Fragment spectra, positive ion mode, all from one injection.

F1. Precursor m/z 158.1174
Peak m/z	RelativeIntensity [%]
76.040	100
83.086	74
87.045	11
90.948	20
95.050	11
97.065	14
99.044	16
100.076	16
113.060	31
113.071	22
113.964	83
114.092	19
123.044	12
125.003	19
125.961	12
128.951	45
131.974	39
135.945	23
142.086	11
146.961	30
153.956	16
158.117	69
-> C8H16NO2+; most likely C8H15NO2 as [M+H]+. No structure assigned. Eluted at 34 s.

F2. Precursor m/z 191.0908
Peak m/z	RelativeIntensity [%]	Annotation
85.040	8
86.061	35
87.045	100	C4H7O2+
88.041	8
89.060	18	C4H9O2+
103.039	35	C4H7O3+ (loss of C4H8O2)
105.963	11
107.960	8
116.107	8
129.056	7
131.083	31
137.060	9	C8H9O2+ (loss of 3 H2O)
139.075	10
148.956	7
150.066	7
154.086	9
157.086	9
166.969	7
167.979	10
172.097	7
175.097	6
191.094	6	C8H15O5+ precursor
-> C8H15O5+; most likely C8H14O5 as [M+H]+. No structure assigned. (p = 0.78). Eluted at 32 s.

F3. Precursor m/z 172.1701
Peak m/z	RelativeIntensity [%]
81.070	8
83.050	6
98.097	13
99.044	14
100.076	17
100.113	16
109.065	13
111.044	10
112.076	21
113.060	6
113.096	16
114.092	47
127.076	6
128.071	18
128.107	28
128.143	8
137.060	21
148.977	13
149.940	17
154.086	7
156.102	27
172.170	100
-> Ion formula probably C10H22NO+. Eluted at 31 s.

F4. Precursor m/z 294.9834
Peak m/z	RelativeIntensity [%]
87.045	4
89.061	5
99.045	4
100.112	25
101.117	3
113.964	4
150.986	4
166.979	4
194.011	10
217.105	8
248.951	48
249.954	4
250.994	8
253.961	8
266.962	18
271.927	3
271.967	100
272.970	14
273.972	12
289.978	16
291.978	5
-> Reads as inorganic or metal-containing ion. (p = 0.80). Eluted at 34 s.

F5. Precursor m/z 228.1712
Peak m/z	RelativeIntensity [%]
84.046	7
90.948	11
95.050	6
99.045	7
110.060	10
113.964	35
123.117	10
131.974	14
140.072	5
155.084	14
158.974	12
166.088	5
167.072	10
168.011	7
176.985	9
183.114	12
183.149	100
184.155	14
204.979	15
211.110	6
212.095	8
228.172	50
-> Neutral losses: CH3NO to 183.149, C2H7N to 183.114. By mass alone: 123.117 C9H15+, 110.060 C6H8NO+, 99.045 C5H7O2+, 95.050 C6H7O+. Eluted at 34 s.

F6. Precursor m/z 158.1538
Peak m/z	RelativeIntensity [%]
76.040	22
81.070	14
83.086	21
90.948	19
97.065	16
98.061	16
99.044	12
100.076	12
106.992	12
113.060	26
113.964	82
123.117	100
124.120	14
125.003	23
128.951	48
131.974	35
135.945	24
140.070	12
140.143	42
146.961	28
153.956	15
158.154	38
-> Composition C9H20NO+; not identified further. Some main peaks are unassigned, so the spectrum may be mixed. Eluted at 39 s.

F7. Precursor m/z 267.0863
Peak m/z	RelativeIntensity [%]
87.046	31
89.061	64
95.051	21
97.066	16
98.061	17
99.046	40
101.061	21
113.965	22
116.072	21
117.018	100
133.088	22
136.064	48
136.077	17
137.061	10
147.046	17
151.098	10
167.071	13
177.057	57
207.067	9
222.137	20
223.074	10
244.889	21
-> Ion formula probably C13H15O6+. This scan alone may not settle the call. Some main peaks are unassigned, so the spectrum may be mixed. Eluted at 36 s.

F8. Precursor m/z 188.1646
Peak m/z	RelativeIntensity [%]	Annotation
81.071	6	C6H9+
86.061	47	C4H8NO+
86.097	3	C5H12N+
87.045	38	C4H7O2+
99.044	9	C5H7O2+ (loss of C5H15N)
100.076	7	C5H10NO+ (loss of C5H12O)
101.024	4
111.044	4
115.039	27
121.966	3
125.060	6
127.076	4
128.071	5
130.050	4
137.060	8
142.123	5	C8H16NO+ (loss of C2H6O)
143.071	4
144.102	10	C7H14NO2+ (loss of C3H8)
154.086	10
170.081	5
172.097	9
188.164	100	C10H22NO2+ precursor
-> C10H22NO2+; most likely C10H21NO2 as [M+H]+. No structure assigned. (p = 0.84). Eluted at 33 s.

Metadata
Source given for the study: environmental samples
Instrument: Q Exactive
Preparation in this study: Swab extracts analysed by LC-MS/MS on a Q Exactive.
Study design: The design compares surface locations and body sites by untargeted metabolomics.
Material: car surface swab
Area: back
Dataset: MS Human habitat Group 3
Repository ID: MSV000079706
